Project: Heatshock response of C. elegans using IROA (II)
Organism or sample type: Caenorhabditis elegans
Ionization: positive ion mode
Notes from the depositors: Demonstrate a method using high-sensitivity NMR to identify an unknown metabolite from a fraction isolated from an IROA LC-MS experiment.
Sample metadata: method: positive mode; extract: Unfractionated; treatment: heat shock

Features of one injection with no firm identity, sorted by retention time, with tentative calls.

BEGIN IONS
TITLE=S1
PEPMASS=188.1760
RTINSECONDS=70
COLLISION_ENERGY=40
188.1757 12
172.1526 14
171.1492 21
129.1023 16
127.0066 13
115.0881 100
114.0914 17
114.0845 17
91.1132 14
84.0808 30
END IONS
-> Small ions: 171.1492 C9H19N2O+, 129.1023 C6H13N2O+, 114.0914 C6H12NO+, 84.0808 C5H10N+. Often a marker: 84.0808 (lysine or pipecolate immonium); isomers are possible. Formula: undetermined. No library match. The spectrum may be mixed.

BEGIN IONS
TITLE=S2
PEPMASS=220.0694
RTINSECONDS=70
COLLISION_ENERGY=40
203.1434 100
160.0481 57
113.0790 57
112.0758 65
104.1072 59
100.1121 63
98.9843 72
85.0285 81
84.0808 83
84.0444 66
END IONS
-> Neutral losses: C2H4O2 to 160.0481. Small ions: 112.0758 C6H10NO+, 85.0285 C4H5O2+, 84.0808 C5H10N+, 84.0444 C4H6NO+. Often a marker: 84.0808 (lysine or pipecolate immonium), 84.0444 (glutamate or glutamine fragment); isomers are possible. Formula: undetermined. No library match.

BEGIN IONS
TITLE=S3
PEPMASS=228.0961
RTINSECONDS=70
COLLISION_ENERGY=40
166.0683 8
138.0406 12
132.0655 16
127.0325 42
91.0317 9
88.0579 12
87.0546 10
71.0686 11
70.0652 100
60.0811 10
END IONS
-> Small ions: 132.0655 C5H10NO3+, 70.0652 C4H8N+, 60.0811 C3H10N+. Often a marker: 70.0652 (proline immonium); isomers are possible. Formula: undetermined. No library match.

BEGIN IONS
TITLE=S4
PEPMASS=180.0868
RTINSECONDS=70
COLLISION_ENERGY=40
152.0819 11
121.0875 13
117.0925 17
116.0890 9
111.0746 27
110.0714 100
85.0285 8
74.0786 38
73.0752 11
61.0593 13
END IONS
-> Small ions: 152.0819 C7H10N3O+, 110.0714 C5H8N3+. Often a marker: 110.0714 (histidine immonium); isomers are possible. Formula: undetermined. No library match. The spectrum may be mixed.

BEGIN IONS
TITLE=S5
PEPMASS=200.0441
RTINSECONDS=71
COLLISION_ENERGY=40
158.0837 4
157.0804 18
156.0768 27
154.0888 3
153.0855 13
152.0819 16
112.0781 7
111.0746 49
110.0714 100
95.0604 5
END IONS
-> Formula: undetermined. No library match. The spectrum may be mixed.

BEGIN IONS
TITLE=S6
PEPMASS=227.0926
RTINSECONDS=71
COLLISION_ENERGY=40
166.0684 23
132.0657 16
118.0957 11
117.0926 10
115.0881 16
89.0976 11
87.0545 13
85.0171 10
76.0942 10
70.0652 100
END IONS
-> Small ions: 132.0657 C5H10NO3+, 70.0652 C4H8N+. Often a marker: 70.0652 (proline immonium); isomers are possible. Formula: undetermined. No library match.

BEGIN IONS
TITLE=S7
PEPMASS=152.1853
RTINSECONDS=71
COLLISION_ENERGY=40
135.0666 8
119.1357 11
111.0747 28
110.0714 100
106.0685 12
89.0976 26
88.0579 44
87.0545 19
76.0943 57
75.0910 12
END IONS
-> Formula: undetermined. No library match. The spectrum may be mixed.

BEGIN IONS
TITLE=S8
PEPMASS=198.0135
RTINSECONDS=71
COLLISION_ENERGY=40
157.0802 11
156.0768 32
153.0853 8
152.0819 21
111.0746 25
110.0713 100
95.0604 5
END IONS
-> Formula: undetermined. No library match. The spectrum may be mixed.

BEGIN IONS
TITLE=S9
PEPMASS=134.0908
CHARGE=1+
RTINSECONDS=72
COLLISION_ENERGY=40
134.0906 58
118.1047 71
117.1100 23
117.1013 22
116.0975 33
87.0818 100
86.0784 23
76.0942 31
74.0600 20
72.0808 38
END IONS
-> Small ions: 74.0600 C3H8NO+. Formula: undetermined. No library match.

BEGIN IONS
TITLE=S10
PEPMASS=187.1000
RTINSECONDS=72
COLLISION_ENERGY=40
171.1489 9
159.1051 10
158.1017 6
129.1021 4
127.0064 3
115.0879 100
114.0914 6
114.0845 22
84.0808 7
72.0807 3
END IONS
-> Small ions: 84.0808 C5H10N+. Formula: undetermined. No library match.

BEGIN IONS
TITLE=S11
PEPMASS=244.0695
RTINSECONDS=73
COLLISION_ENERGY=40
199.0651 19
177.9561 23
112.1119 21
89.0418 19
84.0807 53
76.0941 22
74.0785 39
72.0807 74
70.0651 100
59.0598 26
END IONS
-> Small ions: 70.0651 C4H8N+. Often a marker: 70.0651 (proline immonium); isomers are possible. Formula: undetermined. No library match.

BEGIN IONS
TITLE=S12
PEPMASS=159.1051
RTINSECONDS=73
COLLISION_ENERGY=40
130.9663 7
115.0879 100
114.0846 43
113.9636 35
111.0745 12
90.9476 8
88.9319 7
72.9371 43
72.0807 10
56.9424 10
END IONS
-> Neutral losses: CH3NO to 114.0846. Formula: undetermined. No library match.

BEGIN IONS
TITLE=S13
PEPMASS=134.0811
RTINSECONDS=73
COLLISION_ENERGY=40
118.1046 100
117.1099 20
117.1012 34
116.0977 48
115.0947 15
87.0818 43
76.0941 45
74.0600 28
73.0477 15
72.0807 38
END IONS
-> Small ions: 74.0600 C3H8NO+, 72.0807 C4H10N+. Formula: undetermined. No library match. The spectrum may be mixed.

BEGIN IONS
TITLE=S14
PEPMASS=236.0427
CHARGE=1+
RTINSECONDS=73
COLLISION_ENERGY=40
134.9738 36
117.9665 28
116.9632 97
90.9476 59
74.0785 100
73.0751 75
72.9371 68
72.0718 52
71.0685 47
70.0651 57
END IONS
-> Small ions: 70.0651 C4H8N+. Often a marker: 70.0651 (proline immonium); isomers are possible. Formula: undetermined. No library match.

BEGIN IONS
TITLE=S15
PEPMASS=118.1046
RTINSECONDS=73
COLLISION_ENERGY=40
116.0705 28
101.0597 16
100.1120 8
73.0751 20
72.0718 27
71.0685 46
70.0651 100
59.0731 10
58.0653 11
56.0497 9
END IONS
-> Formula: undetermined. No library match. The spectrum may be mixed.

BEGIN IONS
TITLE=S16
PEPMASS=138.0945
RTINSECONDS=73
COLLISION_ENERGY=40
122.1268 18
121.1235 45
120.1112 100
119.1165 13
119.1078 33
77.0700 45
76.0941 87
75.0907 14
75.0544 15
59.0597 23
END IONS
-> Formula: undetermined. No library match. The spectrum may be mixed.

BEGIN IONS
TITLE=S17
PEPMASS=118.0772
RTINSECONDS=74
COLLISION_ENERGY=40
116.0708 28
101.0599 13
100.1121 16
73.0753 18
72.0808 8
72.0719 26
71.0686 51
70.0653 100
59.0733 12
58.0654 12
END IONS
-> Formula: undetermined. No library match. The spectrum may be mixed.

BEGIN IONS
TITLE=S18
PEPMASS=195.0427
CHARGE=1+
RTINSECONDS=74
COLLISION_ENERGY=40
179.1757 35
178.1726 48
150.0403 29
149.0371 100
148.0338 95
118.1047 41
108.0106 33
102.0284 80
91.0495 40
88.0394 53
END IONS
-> Neutral losses: CH2O2 to 149.0371. Small ions: 88.0394 C3H6NO2+. Formula: undetermined. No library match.

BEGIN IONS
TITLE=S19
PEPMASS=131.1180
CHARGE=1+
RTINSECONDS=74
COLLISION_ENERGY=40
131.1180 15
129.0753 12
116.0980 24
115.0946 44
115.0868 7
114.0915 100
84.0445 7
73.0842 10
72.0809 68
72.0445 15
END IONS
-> Neutral losses: NH3 to 114.0915, C3H9N to 72.0445. Small ions: 115.0868 C5H11N2O+, 114.0915 C6H12NO+, 72.0809 C4H10N+, 72.0445 C3H6NO+. Formula: undetermined. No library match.

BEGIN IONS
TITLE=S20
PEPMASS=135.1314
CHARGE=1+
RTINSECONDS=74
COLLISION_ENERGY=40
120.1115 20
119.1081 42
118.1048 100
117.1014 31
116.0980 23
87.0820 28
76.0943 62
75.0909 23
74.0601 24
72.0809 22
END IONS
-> Neutral losses: NH3 to 118.1048. Formula: undetermined. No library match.

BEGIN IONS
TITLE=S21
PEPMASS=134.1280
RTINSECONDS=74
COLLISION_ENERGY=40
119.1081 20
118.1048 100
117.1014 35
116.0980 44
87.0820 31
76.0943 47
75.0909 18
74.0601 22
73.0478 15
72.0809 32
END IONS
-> Neutral losses: NH3 to 117.1014. Small ions: 74.0601 C3H8NO+, 72.0809 C4H10N+. Formula: undetermined. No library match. The spectrum may be mixed.

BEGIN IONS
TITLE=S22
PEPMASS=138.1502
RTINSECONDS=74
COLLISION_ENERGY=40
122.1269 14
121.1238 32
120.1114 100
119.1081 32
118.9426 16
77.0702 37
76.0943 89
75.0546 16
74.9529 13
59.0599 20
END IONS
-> Neutral losses: NH3 to 121.1238. Formula: undetermined. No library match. The spectrum may be mixed.

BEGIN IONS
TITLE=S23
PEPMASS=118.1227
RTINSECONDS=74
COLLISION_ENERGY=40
118.1226 66 C6H16NO+ precursor
116.0707 28
100.1121 22 C6H14N+
73.0753 18
72.0808 10 C4H10N+
72.0719 24
71.0686 50
70.0653 100 C4H8N+
59.0733 10
58.0654 10 C3H8N+
END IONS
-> Tentatively N,N-Diethylethanolamine, CCN(CC)CCO (C6H15NO, [M+H]+). Likely class: Organonitrogen compounds. The spectrum may be mixed.
Candidates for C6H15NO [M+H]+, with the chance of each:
- N,N-Diethylethanolamine, CCN(CC)CCO: 0.63
- something else: 0.37

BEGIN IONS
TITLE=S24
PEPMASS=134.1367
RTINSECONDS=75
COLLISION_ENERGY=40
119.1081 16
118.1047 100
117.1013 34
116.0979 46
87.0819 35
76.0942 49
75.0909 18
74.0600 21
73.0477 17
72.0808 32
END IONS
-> Formula: undetermined. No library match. The spectrum may be mixed.

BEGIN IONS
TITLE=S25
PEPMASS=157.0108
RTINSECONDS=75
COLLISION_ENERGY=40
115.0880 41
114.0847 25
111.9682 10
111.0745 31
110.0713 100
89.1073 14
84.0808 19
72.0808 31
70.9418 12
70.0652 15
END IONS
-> Formula: undetermined. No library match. The spectrum may be mixed.

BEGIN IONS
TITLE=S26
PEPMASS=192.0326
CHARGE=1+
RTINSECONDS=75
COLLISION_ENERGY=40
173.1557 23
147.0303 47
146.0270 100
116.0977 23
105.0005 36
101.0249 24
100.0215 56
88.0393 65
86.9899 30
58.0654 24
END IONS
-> Neutral losses: CH2O2 to 146.0270. Small ions: 88.0393 C3H6NO2+, 58.0654 C3H8N+. Formula: undetermined. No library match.

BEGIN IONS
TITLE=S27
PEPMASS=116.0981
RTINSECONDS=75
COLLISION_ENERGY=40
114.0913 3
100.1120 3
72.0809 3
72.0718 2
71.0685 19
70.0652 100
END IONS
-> C6H12NO+; most likely C6H11NO as [M+H]+. No structure assigned. What was isolated is the M+2 isotope of that ion. The spectrum may be mixed.

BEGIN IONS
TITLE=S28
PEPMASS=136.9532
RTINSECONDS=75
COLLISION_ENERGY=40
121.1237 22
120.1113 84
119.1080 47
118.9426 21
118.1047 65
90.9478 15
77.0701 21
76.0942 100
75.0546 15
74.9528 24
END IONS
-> Formula: undetermined. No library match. The spectrum may be mixed.

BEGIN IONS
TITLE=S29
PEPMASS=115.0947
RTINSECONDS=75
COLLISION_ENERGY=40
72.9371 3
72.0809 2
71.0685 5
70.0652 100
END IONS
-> C6H12NO+; most likely C6H11NO as [M+H]+. No structure assigned. What was isolated is the M+1 isotope of that ion. The spectrum may be mixed.

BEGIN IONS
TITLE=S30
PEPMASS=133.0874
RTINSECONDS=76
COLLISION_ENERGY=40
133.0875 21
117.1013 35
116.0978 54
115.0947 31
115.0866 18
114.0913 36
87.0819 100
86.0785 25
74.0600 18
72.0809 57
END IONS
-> Neutral losses: CH2O2 to 87.0819. Small ions: 72.0809 C4H10N+. Formula: undetermined. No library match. The spectrum may be mixed.

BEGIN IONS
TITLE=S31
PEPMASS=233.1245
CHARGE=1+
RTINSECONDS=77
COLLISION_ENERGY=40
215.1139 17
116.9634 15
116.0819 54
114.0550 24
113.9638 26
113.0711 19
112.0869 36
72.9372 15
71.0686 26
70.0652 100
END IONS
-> Neutral losses: H2O to 215.1139. Small ions: 116.0819 C4H10N3O+, 114.0550 C5H8NO2+, 113.0711 C5H9N2O+, 112.0869 C5H10N3+, 70.0652 C4H8N+. Often a marker: 70.0652 (proline immonium); isomers are possible. Formula: undetermined. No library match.

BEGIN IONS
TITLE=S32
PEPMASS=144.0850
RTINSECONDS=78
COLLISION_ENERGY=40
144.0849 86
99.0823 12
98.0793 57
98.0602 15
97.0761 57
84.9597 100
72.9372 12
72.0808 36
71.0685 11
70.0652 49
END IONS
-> Composition C6H11N2O2+; not identified further. What was isolated is the M+1 isotope of that ion. The spectrum may be mixed.

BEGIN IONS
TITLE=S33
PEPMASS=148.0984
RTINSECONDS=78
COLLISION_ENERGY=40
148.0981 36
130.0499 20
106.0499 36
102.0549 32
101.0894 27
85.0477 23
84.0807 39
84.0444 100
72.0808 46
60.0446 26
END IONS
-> Small ions: 106.0499 C3H8NO3+, 102.0549 C4H8NO2+, 84.0807 C5H10N+, 72.0808 C4H10N+, 60.0446 C2H6NO+. Often a marker: 84.0807 (lysine or pipecolate immonium); isomers are possible. Formula: undetermined. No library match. The spectrum may be mixed.

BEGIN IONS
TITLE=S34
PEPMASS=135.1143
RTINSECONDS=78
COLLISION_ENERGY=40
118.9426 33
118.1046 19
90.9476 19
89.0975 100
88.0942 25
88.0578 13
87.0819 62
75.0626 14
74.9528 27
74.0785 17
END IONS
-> Formula: undetermined. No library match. The spectrum may be mixed.
